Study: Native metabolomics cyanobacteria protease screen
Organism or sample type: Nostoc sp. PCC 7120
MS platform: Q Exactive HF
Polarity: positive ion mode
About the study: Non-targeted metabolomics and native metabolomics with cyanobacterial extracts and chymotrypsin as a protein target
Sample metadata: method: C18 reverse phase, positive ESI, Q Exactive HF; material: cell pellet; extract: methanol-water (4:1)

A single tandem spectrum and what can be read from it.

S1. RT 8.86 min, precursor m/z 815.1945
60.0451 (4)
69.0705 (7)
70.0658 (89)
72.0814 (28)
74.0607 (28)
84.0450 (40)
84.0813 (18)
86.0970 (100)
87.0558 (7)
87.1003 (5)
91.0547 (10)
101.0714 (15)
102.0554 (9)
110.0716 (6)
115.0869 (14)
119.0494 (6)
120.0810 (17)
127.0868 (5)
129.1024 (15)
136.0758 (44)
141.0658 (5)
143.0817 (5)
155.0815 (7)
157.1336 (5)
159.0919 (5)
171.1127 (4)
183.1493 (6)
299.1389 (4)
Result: Small ions: 159.0919 C10H11N2+, 157.1336 C8H17N2O+, 136.0758 C8H10NO+, 129.1024 C6H13N2O+, 127.0868 C6H11N2O+, 120.0810 C8H10N+, 115.0869 C5H11N2O+, 110.0716 C5H8N3+, 102.0554 C4H8NO2+, 101.0714 C4H9N2O+, 91.0547 C7H7+, 87.0558 C3H7N2O+, 86.0970 C5H12N+, 84.0813 C5H10N+, 84.0450 C4H6NO+, 74.0607 C3H8NO+, 72.0814 C4H10N+, 70.0658 C4H8N+, 69.0705 C5H9+. Formula: undetermined. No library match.
